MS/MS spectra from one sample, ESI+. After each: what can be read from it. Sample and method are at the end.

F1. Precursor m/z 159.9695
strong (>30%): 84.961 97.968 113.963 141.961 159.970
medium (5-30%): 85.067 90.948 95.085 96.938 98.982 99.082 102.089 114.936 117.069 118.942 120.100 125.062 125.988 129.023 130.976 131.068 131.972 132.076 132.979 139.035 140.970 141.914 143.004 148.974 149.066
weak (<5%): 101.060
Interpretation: Best ion formula, uncertain: C4H2NO4S+. This scan alone may not settle the call. Much of the strong signal is not assigned to this ion. tR 1.7 min.

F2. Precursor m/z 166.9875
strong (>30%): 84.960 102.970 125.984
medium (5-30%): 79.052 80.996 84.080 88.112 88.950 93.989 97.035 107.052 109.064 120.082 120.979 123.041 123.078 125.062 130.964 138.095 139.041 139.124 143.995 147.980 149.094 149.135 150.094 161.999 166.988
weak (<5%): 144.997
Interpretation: Likely inorganic or metal-containing ion. This scan alone may not settle the call. Confidence 0.78. tR 1.7 min.

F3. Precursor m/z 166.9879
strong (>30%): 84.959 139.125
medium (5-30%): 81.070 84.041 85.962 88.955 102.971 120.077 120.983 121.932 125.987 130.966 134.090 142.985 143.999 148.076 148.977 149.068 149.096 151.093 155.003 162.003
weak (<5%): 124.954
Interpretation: Likely inorganic or metal-containing ion. Confidence 0.80. tR 1.6 min.

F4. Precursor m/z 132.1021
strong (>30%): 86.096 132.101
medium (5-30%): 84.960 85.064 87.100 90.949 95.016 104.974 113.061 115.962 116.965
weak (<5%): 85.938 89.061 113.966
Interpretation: [M+H]+ of C6H13NO2; a weak lead is Leucine, CC(C)CC(N)C(=O)O or something close to it. Class: Carboxylic acids and derivatives. This scan alone may not settle the call. Confidence 0.57. tR 1.7 min.
Structure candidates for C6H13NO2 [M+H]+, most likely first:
  Leucine, CC(C)CC(N)C(=O)O 0.57
  Isoleucine, CCC(C)C(N)C(=O)O 0.05
  none of these 0.38
Fragment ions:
  89.061: C4H9O2+ (C2H5N lost)
  86.096: C5H12N+ (CH2O2 lost)

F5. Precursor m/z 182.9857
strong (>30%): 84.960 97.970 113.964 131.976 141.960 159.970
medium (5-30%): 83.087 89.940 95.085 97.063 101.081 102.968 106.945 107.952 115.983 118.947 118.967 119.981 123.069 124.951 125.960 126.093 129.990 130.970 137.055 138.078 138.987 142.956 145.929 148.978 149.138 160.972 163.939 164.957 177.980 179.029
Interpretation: Likely inorganic or metal-containing ion. Confidence 0.65. tR 1.8 min.

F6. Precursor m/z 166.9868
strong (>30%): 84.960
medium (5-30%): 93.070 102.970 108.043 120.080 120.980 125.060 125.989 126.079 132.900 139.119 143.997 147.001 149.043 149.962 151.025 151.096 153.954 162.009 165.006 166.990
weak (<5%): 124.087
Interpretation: Likely inorganic or metal-containing ion. Confidence 0.80. tR 1.6 min.

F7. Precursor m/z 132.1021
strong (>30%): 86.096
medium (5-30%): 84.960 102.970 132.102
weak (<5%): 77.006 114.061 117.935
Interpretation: [M+H]+ of C6H13NO2; a weak lead is Leucine, CC(C)CC(N)C(=O)O or something close to it. Class: Carboxylic acids and derivatives. Confidence 0.58. tR 1.7 min.
Structure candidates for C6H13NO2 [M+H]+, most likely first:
  Leucine, CC(C)CC(N)C(=O)O 0.58
  Isoleucine, CCC(C)C(N)C(=O)O 0.07
  none of these 0.35
Fragment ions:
  132.102: C6H14NO2+ (precursor)
  86.096: C5H12N+ (CH2O2 lost)

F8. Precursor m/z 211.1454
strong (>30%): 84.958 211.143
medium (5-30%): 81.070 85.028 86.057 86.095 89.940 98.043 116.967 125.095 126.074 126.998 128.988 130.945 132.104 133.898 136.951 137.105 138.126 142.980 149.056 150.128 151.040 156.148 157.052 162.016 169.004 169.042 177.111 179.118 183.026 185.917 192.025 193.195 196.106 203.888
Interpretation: Best ion formula, uncertain: C11H19N2O2+. This scan alone may not settle the call. Much of the strong signal is not assigned to this ion. tR 1.6 min.

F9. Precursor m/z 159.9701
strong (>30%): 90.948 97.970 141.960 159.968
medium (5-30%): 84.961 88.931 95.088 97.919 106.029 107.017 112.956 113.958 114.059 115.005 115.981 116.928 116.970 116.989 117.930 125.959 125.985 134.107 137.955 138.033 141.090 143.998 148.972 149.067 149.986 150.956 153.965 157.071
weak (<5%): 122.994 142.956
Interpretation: Losses from the precursor: H2O to 141.960, CO2 to 115.981. tR 1.7 min.

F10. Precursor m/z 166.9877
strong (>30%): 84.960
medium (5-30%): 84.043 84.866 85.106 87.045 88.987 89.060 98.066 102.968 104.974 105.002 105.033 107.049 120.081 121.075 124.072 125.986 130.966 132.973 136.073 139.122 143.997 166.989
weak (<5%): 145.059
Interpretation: Likely inorganic or metal-containing ion. This scan alone may not settle the call. Confidence 0.78. tR 1.6 min.

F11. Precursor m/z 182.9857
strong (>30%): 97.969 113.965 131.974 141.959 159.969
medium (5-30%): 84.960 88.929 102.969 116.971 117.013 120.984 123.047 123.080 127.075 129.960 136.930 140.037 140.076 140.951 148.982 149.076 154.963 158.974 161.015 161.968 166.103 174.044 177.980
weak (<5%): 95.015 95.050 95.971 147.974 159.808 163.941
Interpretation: Likely inorganic or metal-containing ion. Confidence 0.80. tR 1.8 min.

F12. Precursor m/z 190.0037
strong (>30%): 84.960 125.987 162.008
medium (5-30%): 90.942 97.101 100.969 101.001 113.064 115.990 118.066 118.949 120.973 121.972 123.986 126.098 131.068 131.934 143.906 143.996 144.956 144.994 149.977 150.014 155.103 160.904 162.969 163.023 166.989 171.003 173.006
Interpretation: Losses from the precursor: CO to 162.008, CH2O2 + H2O to 125.987. tR 1.6 min.

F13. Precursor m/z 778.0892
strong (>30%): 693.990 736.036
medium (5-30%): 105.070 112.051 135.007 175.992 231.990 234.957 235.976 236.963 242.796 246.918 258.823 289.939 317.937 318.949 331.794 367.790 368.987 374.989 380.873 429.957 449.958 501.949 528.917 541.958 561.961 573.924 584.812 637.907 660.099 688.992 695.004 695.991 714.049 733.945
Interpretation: Fragments with one fitting formula: 112.051 C4H6N3O+, 105.070 C8H9+. tR 1.8 min.

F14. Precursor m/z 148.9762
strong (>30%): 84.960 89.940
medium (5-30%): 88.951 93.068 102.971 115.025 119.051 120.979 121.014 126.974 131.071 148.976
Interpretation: Likely inorganic or metal-containing ion. Confidence 0.65. tR 1.6 min.

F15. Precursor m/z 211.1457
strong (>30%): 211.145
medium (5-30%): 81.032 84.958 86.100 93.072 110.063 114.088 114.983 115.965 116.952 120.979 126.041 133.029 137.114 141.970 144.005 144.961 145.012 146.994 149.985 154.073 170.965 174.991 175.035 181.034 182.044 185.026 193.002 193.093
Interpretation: Best ion formula, uncertain: C11H19N2O2+. This scan alone may not settle the call. Much of the strong signal is not assigned to this ion. tR 1.7 min.

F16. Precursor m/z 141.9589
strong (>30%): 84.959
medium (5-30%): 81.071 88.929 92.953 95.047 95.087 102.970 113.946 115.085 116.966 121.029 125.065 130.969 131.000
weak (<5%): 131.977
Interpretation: Best ion formula, uncertain: C4NO3S+. Another ion of the same compound would help confirm this. Much of the strong signal is not assigned to this ion. tR 1.7 min.

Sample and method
Instrument: maXis
Run type: blank
Study: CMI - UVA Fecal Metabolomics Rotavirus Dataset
Tags: CMI, GNPS, Fecal, Metabolomics
